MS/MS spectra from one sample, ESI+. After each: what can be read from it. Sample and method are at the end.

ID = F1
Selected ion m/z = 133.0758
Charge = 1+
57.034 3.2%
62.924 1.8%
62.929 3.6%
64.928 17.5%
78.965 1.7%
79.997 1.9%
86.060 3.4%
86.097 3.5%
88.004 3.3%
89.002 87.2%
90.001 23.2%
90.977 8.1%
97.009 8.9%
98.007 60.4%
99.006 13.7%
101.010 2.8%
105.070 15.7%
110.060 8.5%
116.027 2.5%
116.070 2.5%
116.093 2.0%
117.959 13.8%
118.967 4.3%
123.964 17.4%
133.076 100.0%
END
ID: Best ion formula, uncertain: C8H9N2+. Another ion of the same compound would help confirm this. Some main peaks are unassigned, so the spectrum may be mixed. Elutes at 485 s.

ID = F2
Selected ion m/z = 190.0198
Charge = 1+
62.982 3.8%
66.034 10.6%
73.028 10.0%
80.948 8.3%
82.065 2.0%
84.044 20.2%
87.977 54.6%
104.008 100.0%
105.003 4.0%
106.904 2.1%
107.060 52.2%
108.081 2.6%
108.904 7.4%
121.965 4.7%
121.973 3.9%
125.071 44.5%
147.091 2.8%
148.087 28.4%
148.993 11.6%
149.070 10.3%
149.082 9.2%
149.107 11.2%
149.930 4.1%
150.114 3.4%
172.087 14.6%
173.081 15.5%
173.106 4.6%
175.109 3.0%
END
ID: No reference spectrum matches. No confident formula. Elutes at 474 s.

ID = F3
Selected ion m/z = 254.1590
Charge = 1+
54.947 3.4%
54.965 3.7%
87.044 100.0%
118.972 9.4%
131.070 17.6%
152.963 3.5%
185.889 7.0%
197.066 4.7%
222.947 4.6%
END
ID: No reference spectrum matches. Ranked ion formulas (unconfirmed): C10H24NO6+ (score 0.32, explains 48%). Elutes at 465 s.

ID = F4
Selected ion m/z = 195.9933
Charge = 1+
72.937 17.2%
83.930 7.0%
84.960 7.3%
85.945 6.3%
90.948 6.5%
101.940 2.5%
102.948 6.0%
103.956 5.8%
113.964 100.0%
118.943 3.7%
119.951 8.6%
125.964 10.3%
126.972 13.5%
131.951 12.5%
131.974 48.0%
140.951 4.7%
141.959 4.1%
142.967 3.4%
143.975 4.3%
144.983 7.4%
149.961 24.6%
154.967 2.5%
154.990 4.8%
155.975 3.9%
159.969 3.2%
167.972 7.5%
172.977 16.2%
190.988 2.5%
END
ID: Reads as inorganic or metal-containing ion. Estimated probability 0.80. Elutes at 495 s.

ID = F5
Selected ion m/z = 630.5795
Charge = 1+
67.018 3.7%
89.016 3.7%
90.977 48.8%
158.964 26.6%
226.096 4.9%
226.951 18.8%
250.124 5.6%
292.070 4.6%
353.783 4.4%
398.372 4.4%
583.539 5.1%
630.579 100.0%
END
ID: Composition C39H77NNaO3+; not identified further. Another ion of the same compound would help confirm this. Elutes at 483 s.

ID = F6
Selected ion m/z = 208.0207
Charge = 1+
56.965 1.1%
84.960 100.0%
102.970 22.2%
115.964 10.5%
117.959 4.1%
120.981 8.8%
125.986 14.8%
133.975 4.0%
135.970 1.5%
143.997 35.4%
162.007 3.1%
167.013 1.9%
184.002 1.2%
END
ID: Reads as inorganic or metal-containing ion. Estimated probability 0.65. Elutes at 495 s.

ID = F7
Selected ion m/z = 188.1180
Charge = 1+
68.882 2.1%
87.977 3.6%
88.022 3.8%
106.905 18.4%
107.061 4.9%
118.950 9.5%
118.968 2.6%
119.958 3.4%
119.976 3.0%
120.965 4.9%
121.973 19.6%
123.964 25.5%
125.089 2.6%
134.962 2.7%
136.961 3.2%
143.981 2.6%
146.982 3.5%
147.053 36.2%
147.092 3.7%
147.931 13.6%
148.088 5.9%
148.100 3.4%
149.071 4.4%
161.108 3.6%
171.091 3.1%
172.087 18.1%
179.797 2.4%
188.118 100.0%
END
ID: Best ion formula, uncertain: C11H14N3+. Another ion of the same compound would help confirm this. Elutes at 476 s.

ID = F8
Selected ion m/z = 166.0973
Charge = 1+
59.061 7.3% <C2H7N2+ (C6H5NO lost)>
66.034 2.0%
67.029 3.1%
81.042 5.2%
82.065 1.5%
83.060 34.1% <C4H7N2+ (C4H5NO lost)>
84.044 2.3%
84.056 1.3%
84.064 2.3%
84.081 1.6%
95.060 1.1%
107.060 6.1% <C6H7N2+ (C2H5NO lost)>
108.081 2.0%
109.076 2.7%
123.079 1.4%
123.092 4.2% <C7H11N2+ (HNCO lost)>
124.087 100.0% <C6H10N3+ (C2H2O lost)>
125.071 11.3% <C6H9N2O+ (C2H3N lost)>
125.082 44.3%
125.107 4.2%
126.066 1.1%
148.087 32.4% <C8H10N3+ (H2O lost)>
148.111 1.1%
149.070 3.3%
149.082 7.3%
149.090 2.7%
149.107 1.1%
166.097 50.2% <C8H12N3O+ (precursor)>
END
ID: Likely formula C8H11N3O ([M+H]+, ion C8H12N3O+). Estimated probability 0.88. Elutes at 491 s.
Ranked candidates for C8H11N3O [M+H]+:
N-(2,5-dimethylpyrimidin-4-yl)acetamide, CC(=O)Nc1nc(C)ncc1C (in silico): 9%
CC(=O)Nc1cnc(C)nc1C (in silico): 4%
CC(=O)Nc1nc(C)cnc1C (in silico): 4%
other: 83%

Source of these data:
Source given for the study: environmental samples
Instrument: Q Exactive
Preparation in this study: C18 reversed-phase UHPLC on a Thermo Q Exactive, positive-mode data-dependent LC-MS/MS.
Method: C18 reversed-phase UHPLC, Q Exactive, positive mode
Title: EMP 500 Metabolomics
